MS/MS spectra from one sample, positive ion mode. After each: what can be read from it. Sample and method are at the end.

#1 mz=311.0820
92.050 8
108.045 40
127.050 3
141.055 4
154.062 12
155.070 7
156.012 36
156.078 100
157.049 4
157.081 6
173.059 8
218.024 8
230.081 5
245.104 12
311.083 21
Likely Sulfadimethoxine, COc1cc(NS(=O)(=O)c2ccc(N)cc2)nc(OC)n1 (C12H14N4O4S, [M+H]+). Confidence 0.79. Observed at 3.8 min.
Candidates for C12H14N4O4S [M+H]+, with the chance of each: 0.79 Sulfadimethoxine, COc1cc(NS(=O)(=O)c2ccc(N)cc2)nc(OC)n1 | 0.09 sulphamoprine, COc1cc(OC)nc(NS(=O)(=O)c2ccc(N)cc2)n1 | 0.05 Sulfadoxine, COc1ncnc(NS(=O)(=O)c2ccc(N)cc2)c1OC | 0.07 not listed
Peaks: 92.050 C6H6N+ (*c1ccc(N)cc1) | 108.045 C6H6NO+ | 141.055 C7H9O3+ | 154.062 C6H8N3O2+ (*Nc1cc(OC)nc(OC)n1) | 156.012 C6H6NO2S+ (*S(=O)(=O)c1ccc(N)cc1) | 156.078 C6H10N3O2+ (*Nc1cc(OC)nc(OC)n1) | 218.024 C6H8N3O4S+ (*S(=O)(=O)Nc1cc(OC)nc(OC)n1) | 245.104 C12H13N4O2+ | 311.083 C12H15N4O4S+ precursor

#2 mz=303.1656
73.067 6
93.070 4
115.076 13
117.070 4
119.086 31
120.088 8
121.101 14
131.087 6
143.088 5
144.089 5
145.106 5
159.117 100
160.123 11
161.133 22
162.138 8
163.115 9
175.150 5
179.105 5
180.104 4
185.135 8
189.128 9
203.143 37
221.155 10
Unassigned. Observed at 3.2 min.

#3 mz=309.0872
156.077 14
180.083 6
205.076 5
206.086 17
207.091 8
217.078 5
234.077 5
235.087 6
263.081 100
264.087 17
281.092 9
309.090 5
Likely Flazin, O=C(O)c1cc2c([nH]c3ccccc32)c(-c2ccc(CO)o2)n1 (C17H12N2O4, [M+H]+). Class: Harmala alkaloids. Confidence 0.81. Observed at 4.0 min.
Candidates for C17H12N2O4 [M+H]+, with the chance of each: 0.81 Flazin, O=C(O)c1cc2c([nH]c3ccccc32)c(-c2ccc(CO)o2)n1 | 0.19 not listed
Peaks: 180.083 C13H10N+ | 205.076 C14H9N2+ | 217.078 C15H9N2+ | 235.087 C15H11N2O+ | 263.081 C16H11N2O2+ | 281.092 C16H13N2O3+ | 309.090 C17H13N2O4+ precursor

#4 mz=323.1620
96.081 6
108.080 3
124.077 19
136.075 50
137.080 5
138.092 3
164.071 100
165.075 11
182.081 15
Tentative composition C16H23N2O5+. Confidence 0.51. Observed at 3.2 min.
Peaks: 96.081 C6H10N+ | 124.077 C7H10NO+ | 136.075 C8H10NO+ | 164.071 C9H10NO2+ | 182.081 C9H12NO3+

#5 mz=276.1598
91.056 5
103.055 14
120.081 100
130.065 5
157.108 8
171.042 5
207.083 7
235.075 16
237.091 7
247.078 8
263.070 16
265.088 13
Candidate ion formulas, none certain: C16H22NO3+ (37% of fragment height). If right, neutral C16H21NO3, [M+H]+. Assuming C16H22NO3+: peaks explained: 130.065 C9H8N+, 120.081 C8H10N+, 103.055 C8H7+. Observed at 3.0 min.

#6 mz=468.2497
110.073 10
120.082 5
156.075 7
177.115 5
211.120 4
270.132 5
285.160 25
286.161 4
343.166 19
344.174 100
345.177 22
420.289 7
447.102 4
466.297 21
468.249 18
Tentative composition C26H34N3O5+. A better scan would help confirm this. Confidence 0.71. Observed at 3.8 min.
Peaks: 120.082 C8H10N+ | 285.160 C17H21N2O2+ | 343.166 C19H23N2O4+ | 344.174 C19H24N2O4+• | 468.249 C26H34N3O5+ precursor

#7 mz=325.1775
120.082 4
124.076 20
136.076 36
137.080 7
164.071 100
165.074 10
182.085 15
Tentative composition C16H25N2O5+. The call may need more than this one scan. Confidence 0.69. Observed at 3.1 min.
Peaks: 120.082 C8H10N+ | 124.076 C7H10NO+ | 136.076 C8H10NO+ | 164.071 C9H10NO2+

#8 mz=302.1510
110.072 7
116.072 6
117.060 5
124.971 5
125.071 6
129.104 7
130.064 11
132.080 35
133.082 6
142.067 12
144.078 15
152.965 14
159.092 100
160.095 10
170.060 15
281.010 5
Likely trp-pro, NC(Cc1c[nH]c2ccccc12)C(=O)N1CCCC1C(=O)O or a close isomer (C16H19N3O3, [M+H]+). Confidence 0.83. Observed at 2.8 min.
Candidates for C16H19N3O3 [M+H]+, with the chance of each: 0.83 trp-pro, NC(Cc1c[nH]c2ccccc12)C(=O)N1CCCC1C(=O)O | 0.17 not listed
Peaks: 110.072 C5H8N3+ | 116.072 C5H10NO2+ | 125.071 C6H9N2O+ | 144.078 C5H10N3O2+ | 159.092 C10H11N2+ | 170.060 C11H8NO+

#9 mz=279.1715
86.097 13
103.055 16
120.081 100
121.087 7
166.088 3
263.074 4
Tentatively H-Phe-Leu-OH, CC(C)CC(NC(=O)C(N)Cc1ccccc1)C(=O)O or a related isomer (C15H22N2O3, [M+H]+). Class: Carboxylic acids and derivatives. Confidence 0.55. Observed at 3.0 min.
Peaks: 86.097 C5H12N+ | 103.055 C8H7+ | 120.081 C8H10N+

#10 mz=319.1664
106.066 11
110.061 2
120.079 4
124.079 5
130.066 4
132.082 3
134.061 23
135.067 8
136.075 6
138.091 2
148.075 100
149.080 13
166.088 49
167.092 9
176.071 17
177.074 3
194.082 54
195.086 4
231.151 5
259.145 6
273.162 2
C17H23N2O4+; most likely C17H22N2O4 as [M+H]+. No structure assigned. Confidence 0.88. Observed at 3.8 min.
Peaks: 106.066 C7H8N+ | 130.066 C9H8N+ | 134.061 C8H8NO+ | 166.088 C9H12NO2+ | 176.071 C10H10NO2+ | 194.082 C10H12NO3+ | 231.151 C14H19N2O+ | 259.145 C15H19N2O2+

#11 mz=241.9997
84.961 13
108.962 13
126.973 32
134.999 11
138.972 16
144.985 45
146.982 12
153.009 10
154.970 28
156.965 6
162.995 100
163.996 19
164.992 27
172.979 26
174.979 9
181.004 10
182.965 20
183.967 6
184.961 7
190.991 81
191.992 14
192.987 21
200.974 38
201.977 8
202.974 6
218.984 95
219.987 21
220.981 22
Likely inorganic or metal-containing ion. Confidence 0.80. Observed at 0.2 min.

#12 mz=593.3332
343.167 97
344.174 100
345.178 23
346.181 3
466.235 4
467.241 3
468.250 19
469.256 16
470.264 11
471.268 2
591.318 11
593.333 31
C33H45N4O6+; most likely C33H44N4O6 as [M+H]+. No structure assigned. Confidence 0.88. Observed at 4.1 min.
Candidates for C33H44N4O6 [M+H]+, with the chance of each: 0.12 CCC1=C(C)C(=O)NC1CC1=NC(=Cc2[nH]c(CC3NC(=O)C(CC)C3C)c(C)c2CCC(=O)O)C(CCC(=O)O)=C1C (in silico) | 0.04 CCC=C(C)C(Cc1[nH]c(C=C2N=C(CC3NC(=O)C(C)=C3CC)C(C)=C2CCC(=O)O)c(CCC(=O)O)c1C)NC=O | 0.84 not listed
Peaks: 343.167 C19H23N2O4+ | 344.174 C19H24N2O4+• | 466.235 C26H32N3O5+ | 468.250 C26H34N3O5+ | 593.333 C33H45N4O6+ precursor

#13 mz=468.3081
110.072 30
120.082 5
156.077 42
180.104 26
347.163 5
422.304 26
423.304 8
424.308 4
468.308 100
Tentative composition C24H42N3O6+. Confidence 0.77. Observed at 4.0 min.
Peaks: 110.072 C5H8N3+ | 120.082 C8H10N+ | 156.077 C6H10N3O2+ | 422.304 C23H40N3O4+ | 468.308 C24H42N3O6+ precursor

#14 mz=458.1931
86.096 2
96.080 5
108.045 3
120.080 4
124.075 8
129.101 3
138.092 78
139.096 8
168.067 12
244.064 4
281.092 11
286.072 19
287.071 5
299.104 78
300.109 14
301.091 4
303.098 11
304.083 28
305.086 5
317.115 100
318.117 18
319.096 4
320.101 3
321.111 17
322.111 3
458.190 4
Tentative composition C23H28N3O7+. Confidence 0.82. Observed at 3.3 min.
Peaks: 96.080 C6H10N+ | 124.075 C7H10NO+ | 138.092 C8H12NO+ | 168.067 C8H10NO3+ | 281.092 C16H13N2O3+ | 286.072 C15H12NO5+ | 299.104 C16H15N2O4+ | 303.098 C15H15N2O5+ | 304.083 C15H14NO6+ | 317.115 C16H17N2O5+ | 319.096 C20H15O4+ | 321.111 C15H17N2O6+ | 458.190 C23H28N3O7+ precursor

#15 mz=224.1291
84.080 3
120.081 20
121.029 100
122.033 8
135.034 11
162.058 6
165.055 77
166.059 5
C12H18NO3+; most likely C12H18NO3 as [M]+. No structure assigned. Confidence 0.75. Observed at 0.6 min.
Candidates for C12H18NO3 [M]+, with the chance of each: 0.30 4-Hydroxybenzoylcholine, C[N+](C)(C)CCOC(=O)c1ccc(O)cc1 | 0.70 not listed
Peaks: 120.081 C8H10N+ | 121.029 C7H5O2+ | 165.055 C9H9O3+

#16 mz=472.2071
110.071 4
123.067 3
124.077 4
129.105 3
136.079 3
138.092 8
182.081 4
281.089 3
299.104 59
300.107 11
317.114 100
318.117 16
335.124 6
Tentative composition C24H30N3O7+. Confidence 0.51. Observed at 3.2 min.
Peaks: 138.092 C8H12NO+ | 182.081 C9H12NO3+ | 299.104 C16H15N2O4+ | 317.114 C16H17N2O5+ | 335.124 C16H19N2O6+

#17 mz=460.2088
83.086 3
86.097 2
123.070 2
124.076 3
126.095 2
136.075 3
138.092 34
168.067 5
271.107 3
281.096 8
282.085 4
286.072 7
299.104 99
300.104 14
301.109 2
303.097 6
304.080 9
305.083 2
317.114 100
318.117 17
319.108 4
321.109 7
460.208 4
Tentative composition C23H30N3O7+. Confidence 0.73. Observed at 3.2 min.
Peaks: 138.092 C8H12NO+ | 168.067 C8H10NO3+ | 281.096 C21H13O+ | 286.072 C15H12NO5+ | 299.104 C16H15N2O4+ | 300.104 C20H14NO2+ | 317.114 C16H17N2O5+ | 321.109 C15H17N2O6+ | 460.208 C23H30N3O7+ precursor

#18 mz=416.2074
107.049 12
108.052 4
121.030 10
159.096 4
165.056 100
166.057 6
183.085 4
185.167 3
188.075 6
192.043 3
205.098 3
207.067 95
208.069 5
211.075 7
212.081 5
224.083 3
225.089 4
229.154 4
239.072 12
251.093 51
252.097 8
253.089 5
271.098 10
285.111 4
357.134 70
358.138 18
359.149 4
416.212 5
Tentative composition C23H30NO6+. Confidence 0.55. Observed at 3.6 min.
Peaks: 107.049 C7H7O+ | 165.056 C9H9O3+ | 207.067 C11H11O4+ | 211.075 C14H11O2+ | 239.072 C15H11O3+ | 251.093 C13H15O5+ | 271.098 C16H15O4+ | 357.134 C20H21O6+ | 359.149 C20H23O6+ | 416.212 C23H30NO6+ precursor

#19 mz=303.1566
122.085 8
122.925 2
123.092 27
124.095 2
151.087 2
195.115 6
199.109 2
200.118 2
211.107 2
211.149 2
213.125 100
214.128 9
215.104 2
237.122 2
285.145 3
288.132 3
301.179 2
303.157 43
C13H23N2O6+; most likely C13H22N2O6 as [M+H]+. No structure assigned. Confidence 0.71. Observed at 0.2 min.
Candidates for C13H22N2O6 [M+H]+, with the chance of each: 0.16 Palythinol, COC1=C(NC(C)CO)CC(O)(CO)CC1=NCC(=O)O | 0.06 COC1=C(NCCO)CC(O)(CO)CC1=[N+](C)CC(=O)[O-] | 0.78 not listed
Peaks: 123.092 C7H11N2+ | 195.115 C10H15N2O2+ | 213.125 C10H17N2O3+ | 303.157 C13H23N2O6+ precursor

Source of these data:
Source: Homo sapiens
Instrument: impact
Material: feces
Clinical group: Crohn's disease
Treatment: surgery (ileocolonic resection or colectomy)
Project: SEED Grants - IBD Fecal
